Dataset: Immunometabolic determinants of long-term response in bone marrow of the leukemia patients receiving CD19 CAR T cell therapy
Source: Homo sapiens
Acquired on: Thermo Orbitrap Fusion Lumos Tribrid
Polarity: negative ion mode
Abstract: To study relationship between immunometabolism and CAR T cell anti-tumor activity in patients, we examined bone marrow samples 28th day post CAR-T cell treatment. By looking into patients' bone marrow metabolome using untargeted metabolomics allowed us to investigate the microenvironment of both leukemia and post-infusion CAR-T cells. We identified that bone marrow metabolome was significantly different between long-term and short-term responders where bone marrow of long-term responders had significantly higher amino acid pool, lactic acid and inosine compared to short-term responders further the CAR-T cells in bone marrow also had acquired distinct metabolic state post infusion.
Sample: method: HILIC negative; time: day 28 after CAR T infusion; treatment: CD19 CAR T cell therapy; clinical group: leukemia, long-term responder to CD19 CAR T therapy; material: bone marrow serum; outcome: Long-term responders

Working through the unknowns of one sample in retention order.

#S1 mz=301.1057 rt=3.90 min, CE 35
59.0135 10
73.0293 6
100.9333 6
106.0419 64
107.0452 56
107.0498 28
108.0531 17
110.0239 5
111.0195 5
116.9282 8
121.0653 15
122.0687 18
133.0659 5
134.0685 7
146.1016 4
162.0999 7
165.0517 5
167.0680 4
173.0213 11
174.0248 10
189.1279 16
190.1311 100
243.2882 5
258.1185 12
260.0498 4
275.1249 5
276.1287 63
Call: The ion is C15H18NaO5-. Another ion of the same compound would help confirm this. Some main peaks are unassigned, so the spectrum may be mixed.

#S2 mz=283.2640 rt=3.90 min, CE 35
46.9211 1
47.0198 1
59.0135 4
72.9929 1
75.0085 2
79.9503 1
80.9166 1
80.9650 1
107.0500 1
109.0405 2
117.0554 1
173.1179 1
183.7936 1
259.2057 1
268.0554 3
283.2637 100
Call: Ion formula probably C18H35O2-.

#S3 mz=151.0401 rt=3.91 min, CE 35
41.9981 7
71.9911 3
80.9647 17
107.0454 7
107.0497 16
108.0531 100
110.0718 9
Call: Losses from the precursor: CO2 to 107.0497. C8H7O3-; most likely C8H8O3 as [M-H]-. No structure assigned. Some main peaks are unassigned, so the spectrum may be mixed.

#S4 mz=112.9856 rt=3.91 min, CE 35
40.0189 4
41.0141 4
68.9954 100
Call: Losses from the precursor: CO2 to 68.9954. Tentatively Trifluoroacetic acid, O=C(O)C(F)(F)F or a related isomer (C2HF3O2, [M-H]-). Class: Carboxylic acids and derivatives. (p = 0.52).
Structure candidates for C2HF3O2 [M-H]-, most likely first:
Trifluoroacetic acid, O=C(O)C(F)(F)F, p=0.49
other, p=0.51

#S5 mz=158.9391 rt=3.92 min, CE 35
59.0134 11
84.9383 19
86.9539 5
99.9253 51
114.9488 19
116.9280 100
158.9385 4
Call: Likely inorganic or metal-containing ion. (p = 0.80)

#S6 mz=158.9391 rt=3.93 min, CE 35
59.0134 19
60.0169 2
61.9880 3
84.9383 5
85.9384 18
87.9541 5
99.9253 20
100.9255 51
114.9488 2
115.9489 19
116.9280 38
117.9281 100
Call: Likely inorganic or metal-containing ion. (p = 0.80)

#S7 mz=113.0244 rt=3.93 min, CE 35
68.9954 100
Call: C5H5O3-; most likely C5H6O3 as [M-H]-. No structure assigned. Some main peaks are unassigned, so the spectrum may be mixed. The spectrum may be mixed.

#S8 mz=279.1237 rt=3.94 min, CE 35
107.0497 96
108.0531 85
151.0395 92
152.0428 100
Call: C15H19O5-; most likely C15H20O5 as [M-H]-. No structure assigned. Class: Benzene and substituted derivatives. (p = 0.96).
Structure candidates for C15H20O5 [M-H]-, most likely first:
3-(4-carboxy-4-methylpentoxy)-4-methylbenzoic acid, Cc1ccc(C(=O)O)cc1OCCCC(C)(C)C(=O)O, p=0.20
other, p=0.80
